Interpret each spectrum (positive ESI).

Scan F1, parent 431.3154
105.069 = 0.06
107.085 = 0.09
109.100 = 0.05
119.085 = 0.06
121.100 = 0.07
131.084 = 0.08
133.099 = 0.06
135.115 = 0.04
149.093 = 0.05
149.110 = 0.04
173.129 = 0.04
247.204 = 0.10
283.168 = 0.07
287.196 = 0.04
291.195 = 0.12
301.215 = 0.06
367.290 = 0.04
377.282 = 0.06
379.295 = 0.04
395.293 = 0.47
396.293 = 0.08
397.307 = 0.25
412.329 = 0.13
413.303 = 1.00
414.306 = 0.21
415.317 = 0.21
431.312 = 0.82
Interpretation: Best ion formula, uncertain: C27H43O4+. Another ion of the same compound would help confirm this. Estimated probability 0.83. RT = 8.2 min.
Peak formulas, by exact mass: 431.312: C27H43O4+ (precursor); 413.303: C27H41O3+ (loss of H2O); 395.293: C27H39O2+ (loss of 2 H2O); 377.282: C27H37O+ (loss of 3 H2O); 301.215: C20H29O2+; 291.195: C18H27O3+; 247.204: C17H27O+; 135.115: C10H15+; 131.084: C10H11+; 119.085: C9H11+; 109.100: C8H13+; 107.085: C8H11+; 105.069: C8H9+

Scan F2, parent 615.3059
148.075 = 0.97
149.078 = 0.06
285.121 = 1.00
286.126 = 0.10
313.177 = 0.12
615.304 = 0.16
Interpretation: Best ion formula, uncertain: C32H48NaO10+. Another ion of the same compound would help confirm this. Estimated probability 0.57. RT = 8.1 min

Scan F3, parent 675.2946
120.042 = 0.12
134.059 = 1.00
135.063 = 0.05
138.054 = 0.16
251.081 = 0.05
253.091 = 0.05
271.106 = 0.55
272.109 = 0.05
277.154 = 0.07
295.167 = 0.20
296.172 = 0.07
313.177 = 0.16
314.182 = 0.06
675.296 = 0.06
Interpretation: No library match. Formula: undetermined. RT = 8.1 min

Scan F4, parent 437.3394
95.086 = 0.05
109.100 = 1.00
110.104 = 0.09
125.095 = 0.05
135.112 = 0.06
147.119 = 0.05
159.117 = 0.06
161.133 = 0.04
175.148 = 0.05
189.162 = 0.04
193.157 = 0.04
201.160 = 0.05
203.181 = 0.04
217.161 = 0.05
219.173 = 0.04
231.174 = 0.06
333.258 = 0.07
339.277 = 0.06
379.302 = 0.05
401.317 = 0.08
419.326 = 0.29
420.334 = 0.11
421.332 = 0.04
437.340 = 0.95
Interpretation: Best ion formula, uncertain: C30H45O2+. Estimated probability 0.79. RT = 7.9 min.
Peak formulas, by exact mass: 437.340: C30H45O2+ (precursor); 419.326: C30H43O+ (loss of H2O); 401.317: C30H41+ (loss of 2 H2O); 379.302: C27H39O+ (loss of C3H6O); 333.258: C25H33+; 231.174: C16H23O+; 219.173: C15H23O+; 203.181: C15H23+; 193.157: C13H21O+; 189.162: C14H21+; 175.148: C13H19+; 159.117: C12H15+; 125.095: C8H13O+; 109.100: C8H13+; 95.086: C7H11+

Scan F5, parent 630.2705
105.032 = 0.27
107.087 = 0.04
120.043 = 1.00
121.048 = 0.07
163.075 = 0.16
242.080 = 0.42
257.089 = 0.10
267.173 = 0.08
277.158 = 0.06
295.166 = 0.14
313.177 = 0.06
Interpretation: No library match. Tentative formulas, best first: C36H40NO9+ (score 0.13, explains 100%). RT = 8.1 min

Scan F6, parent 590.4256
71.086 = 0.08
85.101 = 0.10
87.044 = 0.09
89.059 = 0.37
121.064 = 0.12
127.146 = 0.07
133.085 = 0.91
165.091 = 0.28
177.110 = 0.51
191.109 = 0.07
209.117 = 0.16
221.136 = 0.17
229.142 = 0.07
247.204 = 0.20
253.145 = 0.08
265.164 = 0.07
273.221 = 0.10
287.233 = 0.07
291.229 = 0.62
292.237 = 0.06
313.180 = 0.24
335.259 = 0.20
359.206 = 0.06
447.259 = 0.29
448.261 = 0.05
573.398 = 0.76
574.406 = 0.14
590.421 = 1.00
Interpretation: [M+NH4]+ of C31H56O9; a weak lead is CCCCCCCCCc1ccc(OCCOCCOCCOCCOCCOCCOCCOCCO)cc1 or something close to it. Estimated probability 0.50. RT = 8.0 min.
Possible structures for C31H56O9 [M+NH4]+ (probability): CCCCCCC(C)(C)c1ccc(OCCOCCOCCOCCOCCOCCOCCOCCO)cc1 (19%); CCCCCCCCCc1ccc(OCCOCCOCCOCCOCCOCCOCCOCCO)cc1 (18%); other (63%)
Peak formulas, by exact mass: 590.421: C31H60NO9+ (precursor); 573.398: C31H57O9+ (loss of NH3); 447.259: C22H39O9+; 359.206: C18H31O7+; 313.180: C20H25O3+; 291.229: C19H31O2+; 273.221: C19H29O+; 265.164: C12H25O6+; 253.145: C14H21O4+; 247.204: C17H27O+; 229.142: C12H21O4+; 209.117: C12H17O3+; 165.091: C10H13O2+; 127.146: C9H19+; 121.064: C8H9O+; 87.044: C4H7O2+; 85.101: C6H13+; 71.086: C5H11+

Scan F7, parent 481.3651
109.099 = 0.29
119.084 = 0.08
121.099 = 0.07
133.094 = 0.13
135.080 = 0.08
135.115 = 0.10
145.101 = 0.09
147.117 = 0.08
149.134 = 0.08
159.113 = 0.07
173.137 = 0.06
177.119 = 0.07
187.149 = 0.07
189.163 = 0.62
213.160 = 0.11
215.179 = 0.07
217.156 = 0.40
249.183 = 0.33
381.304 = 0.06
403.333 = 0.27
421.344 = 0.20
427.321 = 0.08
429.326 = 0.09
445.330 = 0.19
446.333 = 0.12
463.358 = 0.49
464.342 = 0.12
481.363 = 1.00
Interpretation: Ion formula C32H49O3+; adduct and structure open. A better scan would help confirm this. Estimated probability 0.95. RT = 8.1 min.
Peak formulas, by exact mass: 481.363: C32H49O3+ (precursor); 463.358: C32H47O2+ (loss of H2O); 427.321: C28H43O3+ (loss of C4H6); 421.344: C30H45O+ (loss of C2H4O2); 403.333: C30H43+ (loss of C2H6O3); 249.183: C16H25O2+; 217.156: C15H21O+; 215.179: C16H23+; 189.163: C14H21+; 187.149: C14H19+; 147.117: C11H15+; 145.101: C11H13+; 135.115: C10H15+; 135.080: C9H11O+; 119.084: C9H11+

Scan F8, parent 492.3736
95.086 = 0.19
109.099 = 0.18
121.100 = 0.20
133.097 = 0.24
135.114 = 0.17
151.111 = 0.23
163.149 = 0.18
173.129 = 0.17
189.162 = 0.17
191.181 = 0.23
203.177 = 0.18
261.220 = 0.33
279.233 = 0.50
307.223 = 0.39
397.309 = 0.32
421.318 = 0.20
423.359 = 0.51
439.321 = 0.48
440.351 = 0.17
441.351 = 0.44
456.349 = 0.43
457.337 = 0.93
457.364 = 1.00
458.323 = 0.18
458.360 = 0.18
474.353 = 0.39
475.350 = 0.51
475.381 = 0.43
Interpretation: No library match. Tentative formulas, best first: C28H50N3O4+ (score 0.26, explains 82%). Losses from the precursor: NH3 to 475.350, H2O + NH3 to 457.337, 2 H2O to 456.349. Small ions: 163.149 C12H19+, 95.086 C7H11+. RT = 8.0 min

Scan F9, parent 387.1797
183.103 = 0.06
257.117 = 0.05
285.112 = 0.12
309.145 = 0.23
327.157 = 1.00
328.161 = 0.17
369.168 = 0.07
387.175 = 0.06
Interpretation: Best ion formula, uncertain: C22H27O6+. Possibly formed in the source. Estimated probability 0.71. RT = 7.9 min.
Peak formulas, by exact mass: 369.168: C22H25O5+ (loss of H2O); 327.157: C20H23O4+ (loss of C2H4O2); 309.145: C20H21O3+ (loss of C2H6O3); 285.112: C17H17O4+; 257.117: C16H17O3+; 183.103: C10H15O3+

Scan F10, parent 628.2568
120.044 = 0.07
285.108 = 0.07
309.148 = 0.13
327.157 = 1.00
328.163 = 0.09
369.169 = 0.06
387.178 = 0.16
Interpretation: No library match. Tentative formulas, best first: C29H42NO14+ (score 0.20, explains 95%); C36H38NO9+ (score 0.14, explains 95%); C24H42N3O16+ (score 0.10, explains 97%). RT = 7.9 min

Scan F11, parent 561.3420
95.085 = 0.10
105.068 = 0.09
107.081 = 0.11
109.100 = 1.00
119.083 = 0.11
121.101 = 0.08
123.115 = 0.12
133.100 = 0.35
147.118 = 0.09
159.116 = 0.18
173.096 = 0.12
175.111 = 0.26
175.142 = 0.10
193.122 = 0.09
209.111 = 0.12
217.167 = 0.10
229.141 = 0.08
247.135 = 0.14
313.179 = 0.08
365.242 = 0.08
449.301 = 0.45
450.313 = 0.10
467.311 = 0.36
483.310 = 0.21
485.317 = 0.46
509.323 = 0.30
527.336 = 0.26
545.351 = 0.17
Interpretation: Best ion formula, uncertain: C32H49O8+. Estimated probability 0.58. RT = 8.2 min.
Peak formulas, by exact mass: 483.310: C30H43O5+ (loss of C2H6O3); 467.311: C30H43O4+ (loss of C2H6O4); 449.301: C30H41O3+; 313.179: C20H25O3+; 247.135: C15H19O3+; 229.141: C12H21O4+; 193.122: C12H17O2+; 175.111: C12H15O+; 173.096: C12H13O+; 159.116: C12H15+; 147.118: C11H15+; 123.115: C9H15+; 119.083: C9H11+; 109.100: C8H13+; 105.068: C8H9+; 95.085: C7H11+

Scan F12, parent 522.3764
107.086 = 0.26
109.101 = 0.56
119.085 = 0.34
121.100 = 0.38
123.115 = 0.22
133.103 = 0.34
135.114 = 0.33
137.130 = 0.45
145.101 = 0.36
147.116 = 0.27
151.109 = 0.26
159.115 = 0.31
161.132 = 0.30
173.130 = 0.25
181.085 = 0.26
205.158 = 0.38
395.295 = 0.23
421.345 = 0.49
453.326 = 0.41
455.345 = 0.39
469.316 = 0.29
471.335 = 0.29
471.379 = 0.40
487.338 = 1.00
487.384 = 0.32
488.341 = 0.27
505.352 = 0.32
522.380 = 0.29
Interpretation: Best ion formula, uncertain: C30H52NO6+. Estimated probability 0.66. RT = 7.9 min.
Peak formulas, by exact mass: 522.380: C30H52NO6+ (precursor); 505.352: C30H49O6+ (loss of NH3); 487.338: C30H47O5+ (loss of H2O + NH3); 395.295: C27H39O2+; 205.158: C14H21O+; 181.085: C10H13O3+; 173.130: C13H17+; 159.115: C12H15+; 147.116: C11H15+; 145.101: C11H13+; 123.115: C9H15+; 119.085: C9H11+; 109.101: C8H13+; 107.086: C8H11+

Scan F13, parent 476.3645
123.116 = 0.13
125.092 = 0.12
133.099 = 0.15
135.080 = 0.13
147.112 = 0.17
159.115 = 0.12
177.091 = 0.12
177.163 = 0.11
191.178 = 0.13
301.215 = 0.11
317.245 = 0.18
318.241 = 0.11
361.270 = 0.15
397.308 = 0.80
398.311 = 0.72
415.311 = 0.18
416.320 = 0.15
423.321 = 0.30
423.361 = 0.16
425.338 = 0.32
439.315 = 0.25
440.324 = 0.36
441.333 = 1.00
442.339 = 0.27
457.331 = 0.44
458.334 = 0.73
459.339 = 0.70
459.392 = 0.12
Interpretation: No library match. Tentative formulas, best first: C24H50N3O6+ (score 0.30, explains 83%). Losses from the precursor: NH3 to 459.339. RT = 8.0 min

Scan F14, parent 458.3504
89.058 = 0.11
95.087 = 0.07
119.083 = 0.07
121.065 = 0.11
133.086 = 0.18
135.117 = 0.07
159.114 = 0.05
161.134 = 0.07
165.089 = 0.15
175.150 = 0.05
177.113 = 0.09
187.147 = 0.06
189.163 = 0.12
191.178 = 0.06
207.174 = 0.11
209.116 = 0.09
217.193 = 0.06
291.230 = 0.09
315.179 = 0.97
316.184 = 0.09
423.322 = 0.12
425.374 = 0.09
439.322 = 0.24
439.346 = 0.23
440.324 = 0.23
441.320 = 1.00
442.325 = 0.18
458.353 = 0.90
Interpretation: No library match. Tentative formulas, best first: C25H48NO6+ (score 0.39, explains 68%). Losses from the precursor: NH3 to 441.320. Small ions: 95.087 C7H11+, 89.058 C4H9O2+. RT = 8.0 min

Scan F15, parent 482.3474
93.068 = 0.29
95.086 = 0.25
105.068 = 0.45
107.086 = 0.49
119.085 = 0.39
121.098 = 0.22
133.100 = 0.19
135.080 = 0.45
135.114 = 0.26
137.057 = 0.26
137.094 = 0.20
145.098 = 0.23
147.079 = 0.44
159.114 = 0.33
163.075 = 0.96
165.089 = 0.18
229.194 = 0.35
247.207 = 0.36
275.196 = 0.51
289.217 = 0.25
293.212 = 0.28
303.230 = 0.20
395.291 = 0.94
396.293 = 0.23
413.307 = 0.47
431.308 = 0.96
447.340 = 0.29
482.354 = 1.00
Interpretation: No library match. Formula: undetermined. RT = 8.0 min

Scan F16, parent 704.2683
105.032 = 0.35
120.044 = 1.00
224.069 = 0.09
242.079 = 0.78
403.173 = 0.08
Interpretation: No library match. Tentative formulas, best first: C38H42NO12+ (score 0.14, explains 96%). RT = 8.2 min

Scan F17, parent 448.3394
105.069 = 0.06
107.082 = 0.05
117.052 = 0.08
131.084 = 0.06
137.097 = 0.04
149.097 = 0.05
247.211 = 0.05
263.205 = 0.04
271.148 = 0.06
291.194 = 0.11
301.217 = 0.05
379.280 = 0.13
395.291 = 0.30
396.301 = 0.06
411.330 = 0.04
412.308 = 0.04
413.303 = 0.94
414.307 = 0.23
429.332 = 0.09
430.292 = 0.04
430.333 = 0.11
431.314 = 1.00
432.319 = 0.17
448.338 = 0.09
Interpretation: Likely formula C27H42O4 ([M+NH4]+, ion C27H46NO4+). Estimated probability 0.85. RT = 8.1 min.
Peak formulas, by exact mass: 448.338: C27H46NO4+ (precursor); 431.314: C27H43O4+ (loss of NH3); 430.333: C27H44NO3+ (loss of H2O); 413.303: C27H41O3+ (loss of H2O + NH3); 395.291: C27H39O2+ (loss of 2 H2O + NH3); 379.280: C23H39O4+ (loss of C4H7N); 301.217: C20H29O2+; 291.194: C18H27O3+; 149.097: C10H13O+; 137.097: C9H13O+; 131.084: C10H11+; 105.069: C8H9+

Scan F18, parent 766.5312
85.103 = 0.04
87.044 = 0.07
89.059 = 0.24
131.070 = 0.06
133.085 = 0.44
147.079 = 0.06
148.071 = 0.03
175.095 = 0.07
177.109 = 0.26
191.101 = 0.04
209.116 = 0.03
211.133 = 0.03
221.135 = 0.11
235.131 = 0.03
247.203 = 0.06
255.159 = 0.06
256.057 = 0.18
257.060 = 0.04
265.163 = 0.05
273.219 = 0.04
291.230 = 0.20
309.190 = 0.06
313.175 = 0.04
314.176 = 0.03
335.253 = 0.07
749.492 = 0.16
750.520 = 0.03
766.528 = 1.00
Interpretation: [M+NH4]+ of C39H72O13; a weak lead is CCCCCCCCCc1ccc(OCCOCCOCCOCCOCCOCCOCCOCCOCCOCCOCCOCCO)cc1 or something close to it. Estimated probability 0.51. RT = 8.1 min.
Possible structures for C39H72O13 [M+NH4]+ (probability): CCCCCCCCCc1ccc(OCCOCCOCCOCCOCCOCCOCCOCCOCCOCCOCCOCCO)cc1 (14%); CCCCCCC(C)(C)c1ccc(OCCOCCOCCOCCOCCOCCOCCOCCOCCOCCOCCOCCO)cc1 (13%); other (73%)
Peak formulas, by exact mass: 766.528: C39H76NO13+ (precursor); 335.253: C21H35O3+; 314.176: C19H24NO3+; 309.190: C14H29O7+; 291.230: C19H31O2+; 273.219: C19H29O+; 265.163: C12H25O6+; 255.159: C14H23O4+; 247.203: C17H27O+; 235.131: C14H19O3+; 211.133: C12H19O3+; 209.116: C12H17O3+; 175.095: C8H15O4+; 147.079: C10H11O+; 131.070: C6H11O3+; 89.059: C4H9O2+; 87.044: C4H7O2+

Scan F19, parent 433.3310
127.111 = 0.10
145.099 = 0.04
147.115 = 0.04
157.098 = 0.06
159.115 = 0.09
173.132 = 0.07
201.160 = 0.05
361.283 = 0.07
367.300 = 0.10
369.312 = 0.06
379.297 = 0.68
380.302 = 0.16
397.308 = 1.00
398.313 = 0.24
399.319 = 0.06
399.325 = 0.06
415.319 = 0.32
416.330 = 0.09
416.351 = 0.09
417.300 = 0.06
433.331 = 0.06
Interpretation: Ion formula C27H45O4+; adduct and structure open. A better scan would help confirm this. Estimated probability 0.98. RT = 7.9 min.
Possible structures for C27H44O4 [M+H]+ (probability): Gitogenin, CC1CCC2(OC1)OC1CC3C4CCC5CC(O)C(O)CC5(C)C4CCC3(C)C1C2C (11%); other (89%)
Peak formulas, by exact mass: 433.331: C27H45O4+ (precursor); 417.300: C26H41O4+ (loss of CH4); 415.319: C27H43O3+ (loss of H2O); 397.308: C27H41O2+ (loss of 2 H2O); 379.297: C27H39O+ (loss of 3 H2O); 369.312: C26H41O+ (loss of CH2O2 + H2O); 367.300: C26H39O+ (loss of CH6O3); 173.132: C13H17+; 159.115: C12H15+; 147.115: C11H15+; 145.099: C11H13+; 127.111: C8H15O+

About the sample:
Sample origin: Euphorbia milii
MS platform: Maxis II q-TOF
Preparation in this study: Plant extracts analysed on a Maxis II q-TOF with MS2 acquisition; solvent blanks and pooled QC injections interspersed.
Project: Various plant parts
Keywords: Euphorbia, LC-MS
Accession: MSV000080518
